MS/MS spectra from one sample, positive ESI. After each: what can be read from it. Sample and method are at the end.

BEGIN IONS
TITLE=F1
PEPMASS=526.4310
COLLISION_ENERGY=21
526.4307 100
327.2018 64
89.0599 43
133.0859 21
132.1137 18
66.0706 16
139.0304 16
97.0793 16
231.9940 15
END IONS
Ion formula probably C27H60NO8+. This spectrum alone may not be enough to confirm it. Confidence 0.79. Retention 18.5 min.
Peak assignments: 526.4307 C27H60NO8+ (precursor); 327.2018 C14H31O8+
Chance of each structure for C27H56O8 [M+NH4]+: CCCCCCCCCCCCCOCCOCCOCCOCCOCCOCCOCCO, p=0.19; CCCCCCCCCCCC(C)OCCOCCOCCOCCOCCOCCOCCO (in silico), p=0.05; other, p=0.76

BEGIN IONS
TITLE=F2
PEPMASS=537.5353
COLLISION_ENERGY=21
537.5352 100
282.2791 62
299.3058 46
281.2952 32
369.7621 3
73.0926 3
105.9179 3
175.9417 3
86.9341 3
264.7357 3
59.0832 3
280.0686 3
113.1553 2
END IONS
Likely N-[2-(hexadecanoylamino)ethyl]hexadecanamide, CCCCCCCCCCCCCCCC(=O)NCCNC(=O)CCCCCCCCCCCCCCC or a close isomer (C34H68N2O2, [M+H]+). Class: Fatty Acyls. Confidence 0.71. Retention 18.4 min.
Peak assignments: 537.5352 C34H69N2O2+ (precursor); 299.3058 C18H39N2O+; 282.2791 C18H36NO+; 281.2952 C18H37N2+
Chance of each structure for C34H68N2O2 [M+H]+: N-[2-(hexadecanoylamino)ethyl]hexadecanamide, CCCCCCCCCCCCCCCC(=O)NCCNC(=O)CCCCCCCCCCCCCCC, p=0.71; 2-hexyl-N-[2-(2-hexyldecanoylamino)ethyl]decanamide, CCCCCCCCC(CCCCCC)C(=O)NCCNC(=O)C(CCCCCC)CCCCCCCC, p=0.04; other, p=0.25

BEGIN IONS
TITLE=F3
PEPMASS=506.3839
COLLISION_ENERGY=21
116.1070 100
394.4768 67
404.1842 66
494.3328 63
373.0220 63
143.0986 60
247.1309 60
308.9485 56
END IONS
Ion formula probably C30H52NO5+. Much of the strong signal is not assigned to this ion. Retention 18.4 min.

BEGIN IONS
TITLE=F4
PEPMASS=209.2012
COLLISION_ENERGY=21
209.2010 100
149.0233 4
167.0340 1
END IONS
Composition C13H25N2+; not identified further. This scan alone may not settle the call. Retention 18.4 min.

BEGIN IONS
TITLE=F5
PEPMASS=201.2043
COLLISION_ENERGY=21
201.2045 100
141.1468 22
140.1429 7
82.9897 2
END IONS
Composition C12H26NO+; not identified further. The selected precursor is its M+1 isotope peak. Retention 18.5 min.

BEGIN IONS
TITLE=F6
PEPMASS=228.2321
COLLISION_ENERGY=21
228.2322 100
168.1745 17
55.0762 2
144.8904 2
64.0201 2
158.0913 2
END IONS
Ion formula probably C14H30NO+. Confidence 0.89. Retention 18.6 min.
Peak assignments: 228.2322 C14H30NO+ (precursor); 168.1745 C11H22N+ (loss of C3H8O)

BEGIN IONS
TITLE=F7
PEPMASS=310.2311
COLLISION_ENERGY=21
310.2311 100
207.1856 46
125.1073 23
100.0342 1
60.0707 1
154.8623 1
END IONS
[M+H]+ of C17H31N3S; best candidate, uncertain: N,N'-dicyclohexylthiomorpholine-4-carboximidamide, C1CCC(N=C(NC2CCCCC2)N2CCSCC2)CC1. Confidence 0.57. Retention 18.6 min.
Peak assignments: 310.2311 C17H32N3S+ (precursor); 207.1856 C13H23N2+; 125.1073 C7H13N2+
Chance of each structure for C17H31N3S [M+H]+: N,N'-dicyclohexylthiomorpholine-4-carboximidamide, C1CCC(N=C(NC2CCCCC2)N2CCSCC2)CC1, p=0.57; other, p=0.43

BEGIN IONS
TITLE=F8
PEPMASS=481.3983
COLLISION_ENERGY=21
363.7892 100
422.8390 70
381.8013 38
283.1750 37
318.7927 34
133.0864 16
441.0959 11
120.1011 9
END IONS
Ion formula probably C28H53N2O4+. This ion alone may not settle the call. Much of the strong signal is not assigned to this ion. Retention 18.6 min.

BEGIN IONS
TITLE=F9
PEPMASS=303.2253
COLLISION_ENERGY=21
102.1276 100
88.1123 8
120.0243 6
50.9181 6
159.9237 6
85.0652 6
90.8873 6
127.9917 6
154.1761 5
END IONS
Unknown. Retention 18.5 min.

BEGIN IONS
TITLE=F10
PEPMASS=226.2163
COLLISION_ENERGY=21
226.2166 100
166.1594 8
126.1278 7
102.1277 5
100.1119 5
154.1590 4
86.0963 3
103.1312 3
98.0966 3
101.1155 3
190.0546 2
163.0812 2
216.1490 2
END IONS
Ion formula probably C14H28NO+. Confidence 0.84. Retention 18.4 min.
Peak assignments: 226.2166 C14H28NO+ (precursor); 166.1594 C11H20N+ (loss of C3H8O); 154.1590 C10H20N+ (loss of C4H8O); 126.1278 C8H16N+; 102.1277 C6H16N+; 100.1119 C6H14N+; 98.0966 C6H12N+; 86.0963 C5H12N+

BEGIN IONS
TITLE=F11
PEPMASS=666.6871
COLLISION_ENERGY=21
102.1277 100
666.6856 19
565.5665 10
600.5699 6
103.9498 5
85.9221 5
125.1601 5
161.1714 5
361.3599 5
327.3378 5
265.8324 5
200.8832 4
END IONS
Tentative formulas, best first: C42H88N3O2+, score 0.36. Retention 18.6 min.

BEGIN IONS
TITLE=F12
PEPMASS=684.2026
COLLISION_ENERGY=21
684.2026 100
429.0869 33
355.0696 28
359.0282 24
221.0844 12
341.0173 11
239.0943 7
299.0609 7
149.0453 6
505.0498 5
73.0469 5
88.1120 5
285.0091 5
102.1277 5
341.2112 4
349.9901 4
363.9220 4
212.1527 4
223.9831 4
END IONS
Reads as siloxane background ion. Confidence 0.95. Retention 18.5 min.

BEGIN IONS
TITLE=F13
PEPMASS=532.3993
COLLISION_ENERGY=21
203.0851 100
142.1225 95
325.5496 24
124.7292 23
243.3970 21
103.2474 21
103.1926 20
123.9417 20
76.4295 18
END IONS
Ion formula probably C32H54NO5+. Confidence 0.62. The spectrum may be mixed. Retention 18.5 min.
Peak assignments: 203.0851 C16H11+; 142.1225 C8H16NO+

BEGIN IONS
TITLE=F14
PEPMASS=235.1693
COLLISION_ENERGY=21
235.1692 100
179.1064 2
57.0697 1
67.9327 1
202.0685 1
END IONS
Likely formula C15H22O2 ([M+H]+, ion C15H23O2+). Confidence 0.71. Retention 18.4 min.
Peak assignments: 235.1692 C15H23O2+ (precursor); 179.1064 C11H15O2+ (loss of C4H8); 57.0697 C4H9+
Chance of each structure for C15H22O2 [M+H]+: 3,5-Di-tert-butylsalicylaldehyde, CC(C)(C)c1cc(C=O)c(O)c(C(C)(C)C)c1, p=0.28; 3,5-Ditert-butyl-4-hydroxybenzaldehyde, CC(C)(C)c1cc(C=O)cc(C(C)(C)C)c1O, p=0.14; other, p=0.58

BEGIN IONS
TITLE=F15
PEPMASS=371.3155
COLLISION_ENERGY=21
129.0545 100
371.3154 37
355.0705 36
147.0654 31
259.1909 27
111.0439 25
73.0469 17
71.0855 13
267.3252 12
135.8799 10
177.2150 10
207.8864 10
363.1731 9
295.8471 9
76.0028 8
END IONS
[M+H]+ of C22H42O4, probably Di(2-ethylhexyl) adipate, CCCCC(CC)COC(=O)CCCCC(=O)OCC(CC)CCCC. Class: Fatty Acyls. This scan alone may not settle the call. Confidence 0.70. Retention 18.5 min.
Peak assignments: 371.3154 C22H43O4+ (precursor); 259.1909 C14H27O4+ from *OC(=O)CCCCC(=O)OCC(CC)CCCC; 147.0654 C6H11O4+; 129.0545 C6H9O3+; 111.0439 C6H7O2+; 71.0855 C5H11+
Chance of each structure for C22H42O4 [M+H]+: Di(2-ethylhexyl) adipate, CCCCC(CC)COC(=O)CCCCC(=O)OCC(CC)CCCC, p=0.70; Dioctyl adipate, CCCCCCCCOC(=O)CCCCC(=O)OCCCCCCCC, p=0.06; other, p=0.24

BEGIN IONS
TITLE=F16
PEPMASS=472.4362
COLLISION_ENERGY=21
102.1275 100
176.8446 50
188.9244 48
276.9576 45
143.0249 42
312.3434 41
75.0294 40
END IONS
Ion formula probably C28H58NO4+. This scan alone may not settle the call. Much of the strong signal is not assigned to this ion. Retention 18.5 min.

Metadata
Organism or sample type: Homo sapiens; human cytomegalovirus
MS platform: Thermo Orbitrap Exploris 240
Strain: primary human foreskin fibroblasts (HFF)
Dose: 100 ug/mL
Material: cultured primary fibroblast cells
Treatment: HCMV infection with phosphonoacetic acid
Method: positive mode, reversed phase C18
Time: 72 hours post infection
Study: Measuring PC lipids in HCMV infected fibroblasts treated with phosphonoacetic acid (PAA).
